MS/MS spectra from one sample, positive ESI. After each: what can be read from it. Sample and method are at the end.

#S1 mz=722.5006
strong (>30%): 71.0857 [C5H11+] 89.0597 [C4H9O2+] 133.0859 [C6H13O3+]
medium (5-30%): 57.0703 [C4H9+] 85.1012 [C6H13+] 87.0441 [C4H7O2+] 177.1118 [C8H17O4+] 247.2058 [C17H27O+] 291.2311 [C19H31O2+] 331.6730
Identity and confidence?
[M+NH4]+ of C37H68O12; a weak lead is CCCCCCCCCc1ccc(OCCOCCOCCOCCOCCOCCOCCOCCOCCOCCOCCO)cc1 or something close to it. Elutes at 7.8 min.
Possible structures for C37H68O12 [M+NH4]+ (probability): 0.37 CCCCCCCCCc1ccc(OCCOCCOCCOCCOCCOCCOCCOCCOCCOCCOCCO)cc1 | 0.11 CCCCCCC(C)(C)c1ccc(OCCOCCOCCOCCOCCOCCOCCOCCOCCOCCOCCO)cc1 | 0.06 CCC(C)CCC(CC)c1ccc(OCCOCCOCCOCCOCCOCCOCCOCCOCCOCCOCCO)cc1 | 0.46 something else

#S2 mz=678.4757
strong (>30%): 71.0856 [C5H11+] 89.0597 [C4H9O2+] 133.0861 [C6H13O3+] 291.2317 [C19H31O2+]
medium (5-30%): 57.0702 [C4H9+] 85.1013 [C6H13+] 87.0441 [C4H7O2+] 121.0648 [C8H9O+] 165.0908 [C10H13O2+] 247.2059 [C17H27O+]
Which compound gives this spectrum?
[M+NH4]+ of C35H64O11; a weak lead is CC(C)CCCCCCc1ccc(OCCOCCOCCOCCOCCOCCOCCOCCOCCOCCO)cc1 or something close to it. Likely class: Phenol ethers. Elutes at 7.8 min.
Possible structures for C35H64O11 [M+NH4]+ (probability): 0.29 CCCCCCCCCc1ccc(OCCOCCOCCOCCOCCOCCOCCOCCOCCOCCO)cc1 | 0.14 CCCCCCC(C)(C)c1ccc(OCCOCCOCCOCCOCCOCCOCCOCCOCCOCCO)cc1 | 0.06 CC(C)C(C)CC(C)(C)c1ccc(OCCOCCOCCOCCOCCOCCOCCOCCOCCOCCO)cc1 | 0.03 CC(C)CCCCCCc1ccc(OCCOCCOCCOCCOCCOCCOCCOCCOCCOCCO)cc1 | 0.48 something else

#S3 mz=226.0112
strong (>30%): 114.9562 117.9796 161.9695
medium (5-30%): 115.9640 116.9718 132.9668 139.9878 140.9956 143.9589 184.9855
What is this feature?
Reads as inorganic or metal-containing ion. Elutes at 7.8 min.

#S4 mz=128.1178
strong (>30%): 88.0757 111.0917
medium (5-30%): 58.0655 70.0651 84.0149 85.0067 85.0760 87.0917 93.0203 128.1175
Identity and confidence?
Composition C6H14N3+; not identified further. Some main peaks are unassigned, so the spectrum may be mixed. Elutes at 7.8 min.

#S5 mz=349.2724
strong (>30%): 293.2116 [C18H29O3+ (C4H8 lost)] 349.2725 [C22H37O3+ precursor]
medium (5-30%): 90.9766 123.0801 [C8H11O+] 179.1429 [C12H19O+] 331.2626 [C22H35O2+ (H2O lost)]
weak (<5%): 89.0597 95.0855 [C7H11+] 101.0315 221.2588
What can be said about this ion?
Likely formula C22H36O3 ([M+H]+, ion C22H37O3+). Elutes at 7.8 min.
Possible structures for C22H36O3 [M+H]+ (probability): 0.38 12,15-Epoxy-13,14-dimethyleicosa-10,12,14-trienoic acid, CCCCCc1oc(C=CCCCCCCCCC(=O)O)c(C)c1C | 0.62 something else

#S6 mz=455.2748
strong (>30%): 98.9841 [H4O4P+] 155.0102 [C3H8O5P+]
medium (5-30%): 57.0702 [C4H9+] 69.0699 [C5H9+] 83.0854 [C6H11+] 97.1011 [C7H13+] 173.0208 [C3H10O6P+] 229.0465 [C6H14O7P+] 357.1477
weak (<5%): 57.0339 [C3H5O+]
Identity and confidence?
A weak lead: LPG O-15:1, C21H43O8P, [M+H]+. Elutes at 7.8 min.

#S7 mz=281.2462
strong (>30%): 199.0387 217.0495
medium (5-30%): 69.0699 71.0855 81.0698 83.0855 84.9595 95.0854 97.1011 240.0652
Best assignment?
Composition C18H33O2+; not identified further. Some main peaks are unassigned, so the spectrum may be mixed. Elutes at 7.8 min.

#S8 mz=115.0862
strong (>30%): 115.0865 [C5H11N2O+ precursor]
medium (5-30%): 58.0654 [C3H8N+ (C2H3NO lost)] 87.0916 [C4H11N2+ (CO lost)]
weak (<5%): 56.0498 [C3H6N+ (C2H5NO lost)]
Identity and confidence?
Likely formula C5H10N2O ([M+H]+, ion C5H11N2O+). Elutes at 7.8 min.
Possible structures for C5H10N2O [M+H]+ (probability): 0.34 1,3-Dimethyl-2-imidazolidinone, CN1CCN(C)C1=O | 0.07 1-methylpiperazin-2-one, CN1CCNCC1=O | 0.59 something else

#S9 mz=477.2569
strong (>30%): 176.9922 [C3H7NaO5P+] 195.0030 [C3H9NaO6P+] 251.0289 [C6H13NaO7P+]
medium (5-30%): 385.2113 [C18H35NaO5P+ (C3H8O3 lost)] 477.2546 [C21H43NaO8P+ precursor]
weak (<5%): 77.0973 105.9726 138.1840 201.8009 459.2425
Annotation?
A weak lead: LPG O-15:1, C21H43O8P, [M+Na]+. Elutes at 7.9 min.

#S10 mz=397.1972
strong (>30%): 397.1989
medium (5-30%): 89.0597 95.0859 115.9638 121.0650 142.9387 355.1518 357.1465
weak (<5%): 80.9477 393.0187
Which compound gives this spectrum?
Best ion formula, uncertain: C22H30NaO5+. Elutes at 7.9 min.

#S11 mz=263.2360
strong (>30%): 57.0702 [C4H9+] 67.0544 [C5H7+] 81.0699 [C6H9+] 95.0855 [C7H11+] 107.0855 [C8H11+] 109.1012 [C8H13+] 133.1011 [C10H13+] 147.1168 [C11H15+] 245.2263 [C18H29+ (H2O lost)] 263.2368 [C18H31O+ precursor]
Best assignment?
Composition C18H31O+; not identified further. Likely class: Fatty Acyls. Elutes at 7.9 min.

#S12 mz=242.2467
strong (>30%): 242.2476 [C15H32NO+ precursor]
medium (5-30%): 57.0702 [C4H9+] 178.9593 200.2001 [C12H26NO+ (C3H6 lost)]
weak (<5%): 71.0856 [C5H11+] 88.0758 [C4H10NO+] 114.9561 130.1590 [C8H20N+] 159.9695 177.9796
Annotation?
Likely formula C15H31NO ([M+H]+, ion C15H32NO+). Likely class: Fatty Acyls. Elutes at 7.9 min.

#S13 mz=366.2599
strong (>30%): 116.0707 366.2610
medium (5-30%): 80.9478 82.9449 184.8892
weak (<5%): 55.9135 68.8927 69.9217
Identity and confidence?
Best ion formula, uncertain: C19H37NNaO4+. This ion alone may not settle the call. Elutes at 7.9 min.

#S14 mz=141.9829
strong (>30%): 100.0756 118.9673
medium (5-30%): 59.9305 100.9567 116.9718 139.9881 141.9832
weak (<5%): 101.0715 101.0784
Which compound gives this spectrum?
Reads as inorganic or metal-containing ion. Elutes at 7.9 min.

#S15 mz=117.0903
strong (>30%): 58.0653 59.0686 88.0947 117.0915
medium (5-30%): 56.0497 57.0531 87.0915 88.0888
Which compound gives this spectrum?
Best ion formula, uncertain: C6H13O2+. May be an in-source fragment. Elutes at 8.0 min.

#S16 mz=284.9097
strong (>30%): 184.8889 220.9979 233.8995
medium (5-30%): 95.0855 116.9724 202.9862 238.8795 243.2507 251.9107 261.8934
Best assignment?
Reads as inorganic or metal-containing ion. Elutes at 8.0 min.

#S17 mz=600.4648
strong (>30%): 89.0597 [C4H9O2+] 133.0860 [C6H13O3+]
medium (5-30%): 177.1120 [C8H17O4+]
weak (<5%): 64.9457 77.9313 78.9932 87.0440 568.5439
Which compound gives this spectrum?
[M+NH4]+ of C30H62O10; probably Polidocanol, CCCCCCCCCCCCOCCOCCOCCOCCOCCOCCOCCOCCOCCO or a near isomer. Likely class: Organooxygen compounds. Elutes at 8.0 min.
Possible structures for C30H62O10 [M+NH4]+ (probability): 0.88 Polidocanol, CCCCCCCCCCCCOCCOCCOCCOCCOCCOCCOCCOCCOCCO | 0.12 something else

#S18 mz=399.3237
strong (>30%): 95.0854 [C7H11+] 109.1013 [C8H13+] 121.1014 [C9H13+] 191.1794 [C14H23+] 357.1466 358.1519
medium (5-30%): 81.0699 [C6H9+] 135.1164 [C10H15+] 147.1166 [C11H15+] 149.1323 [C11H17+]
Best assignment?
Composition C27H43O2+; not identified further. Likely class: Steroids and steroid derivatives. This scan alone may not settle the call. Elutes at 8.0 min.

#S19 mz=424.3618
strong (>30%): 89.0597 133.0859
medium (5-30%): 151.0970 [C6H15O4+] 177.1123 239.1487 [C10H23O6+] 357.1457
weak (<5%): 80.9479 90.9765 107.0701 [C4H11O3+] 327.0779
Annotation?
[M+NH4]+ of C22H46O6; probably Laureth-5, CCCCCCCCCCCCOCCOCCOCCOCCOCCO or a near isomer. Likely class: Organooxygen compounds. Elutes at 8.0 min.
Possible structures for C22H46O6 [M+NH4]+ (probability): 0.78 Laureth-5, CCCCCCCCCCCCOCCOCCOCCOCCOCCO | 0.22 something else

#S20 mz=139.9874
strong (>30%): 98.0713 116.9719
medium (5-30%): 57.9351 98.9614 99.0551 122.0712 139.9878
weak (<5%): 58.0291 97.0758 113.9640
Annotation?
Reads as inorganic or metal-containing ion. This scan alone may not settle the call. Elutes at 8.1 min.

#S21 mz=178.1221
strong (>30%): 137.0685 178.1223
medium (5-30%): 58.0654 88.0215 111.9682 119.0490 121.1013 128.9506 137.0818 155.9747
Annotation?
Best ion formula, uncertain: C11H16NO+. Elutes at 8.1 min.

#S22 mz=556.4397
strong (>30%): 89.0597 [C4H9O2+] 133.0861 [C6H13O3+]
medium (5-30%): 57.0703 [C4H9+] 71.0856 [C5H11+] 85.1012 [C6H13+] 177.1126 [C8H17O4+]
weak (<5%): 80.9480 87.0441 90.9764 317.7704
Annotation?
[M+NH4]+ of C28H58O9; probably Octaethylene glycol monododecyl ether, CCCCCCCCCCCCOCCOCCOCCOCCOCCOCCOCCOCCO or a near isomer. Likely class: Organooxygen compounds. Elutes at 8.1 min.
Possible structures for C28H58O9 [M+NH4]+ (probability): 0.74 Octaethylene glycol monododecyl ether, CCCCCCCCCCCCOCCOCCOCCOCCOCCOCCOCCOCCO | 0.26 something else

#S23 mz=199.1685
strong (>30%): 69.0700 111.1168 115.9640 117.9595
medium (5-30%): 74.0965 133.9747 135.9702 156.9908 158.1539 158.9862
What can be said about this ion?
Composition C12H23O2+; not identified further. Some main peaks are unassigned, so the spectrum may be mixed. Elutes at 8.1 min.

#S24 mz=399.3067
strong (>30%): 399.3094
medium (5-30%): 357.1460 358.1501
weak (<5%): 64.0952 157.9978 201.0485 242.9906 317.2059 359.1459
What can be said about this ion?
Composition C21H44NaO5+; not identified further. This ion alone may not settle the call. Elutes at 8.3 min.

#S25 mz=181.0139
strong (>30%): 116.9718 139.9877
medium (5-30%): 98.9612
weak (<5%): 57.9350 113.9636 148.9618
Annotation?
Reads as inorganic or metal-containing ion. Elutes at 8.3 min.

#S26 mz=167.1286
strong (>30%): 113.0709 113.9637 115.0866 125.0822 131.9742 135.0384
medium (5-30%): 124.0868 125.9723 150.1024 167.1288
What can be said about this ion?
Composition C8H15N4+; not identified further. This scan alone may not settle the call. Some main peaks are unassigned, so the spectrum may be mixed. Elutes at 8.3 min.

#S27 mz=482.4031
strong (>30%): 89.0597 133.0859
medium (5-30%): 177.1125 283.1753 [C12H27O7+]
weak (<5%): 239.1489 357.1459
Annotation?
Likely formula C25H52O7 ([M+NH4]+, ion C25H56NO7+). Likely class: Organooxygen compounds. Elutes at 8.4 min.
Possible structures for C25H52O7 [M+NH4]+ (probability): 0.27 CCCCCCCCCCCCCOCCOCCOCCOCCOCCOCCO | 0.08 CCCCCCCCCCCC(C)OCCOCCOCCOCCOCCOCCO (in silico) | 0.65 something else

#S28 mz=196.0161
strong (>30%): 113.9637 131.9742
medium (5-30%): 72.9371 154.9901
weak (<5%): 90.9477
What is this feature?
Reads as inorganic or metal-containing ion. Elutes at 8.4 min.

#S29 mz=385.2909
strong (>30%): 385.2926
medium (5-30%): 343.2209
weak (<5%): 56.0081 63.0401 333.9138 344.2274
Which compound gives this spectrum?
Composition C20H42NaO5+; not identified further. This ion alone may not settle the call. Elutes at 8.4 min.

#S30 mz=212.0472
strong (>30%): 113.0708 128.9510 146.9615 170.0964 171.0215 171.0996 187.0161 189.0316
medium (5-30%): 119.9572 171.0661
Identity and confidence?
Reads as iron adduct ion (FeC7H14N3O+). This scan alone may not settle the call. Elutes at 8.4 min.

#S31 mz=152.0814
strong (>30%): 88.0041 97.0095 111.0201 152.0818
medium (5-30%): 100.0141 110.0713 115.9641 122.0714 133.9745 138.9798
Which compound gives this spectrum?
Composition C7H10N3O+; not identified further. This scan alone may not settle the call. Some main peaks are unassigned, so the spectrum may be mixed. Elutes at 8.4 min.

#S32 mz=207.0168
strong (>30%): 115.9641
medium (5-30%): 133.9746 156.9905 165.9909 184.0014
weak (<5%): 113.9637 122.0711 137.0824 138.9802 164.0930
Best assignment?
Reads as inorganic or metal-containing ion. This scan alone may not settle the call. Elutes at 8.4 min.

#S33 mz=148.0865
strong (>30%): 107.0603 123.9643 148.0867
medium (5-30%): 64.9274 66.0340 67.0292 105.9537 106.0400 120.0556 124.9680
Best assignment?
Best ion formula, uncertain: C8H10N3+. Elutes at 8.4 min.

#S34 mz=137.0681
strong (>30%): 68.0496 [C4H6N+ (CH4NNaO lost)] 95.0603 [C5H7N2+ (H3NaO lost)] 96.0556 96.0683 109.0761 110.0713
medium (5-30%): 54.0342 [C3H4N+ (C2H6NNaO lost)] 56.0498 [C3H6N+ (C2H4NNaO lost)] 69.0449 [C3H5N2+ (C2H5NaO lost)] 81.0447 [C4H5N2+ (CH5NaO lost)]
Annotation?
Tentatively 1,3-Dimethyl-2-imidazolidinone, CN1CCN(C)C1=O (C5H10N2O, [M+Na]+). This ion alone may not settle the call. Elutes at 8.5 min.

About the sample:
Organism: Equus quagga boehmi
Acquired on: Q Exactive
Method: LC-MS/MS, Q Exactive, DDA
Material: feces
Extract: 50% methanol
Title: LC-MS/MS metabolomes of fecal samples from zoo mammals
Keywords: Feces
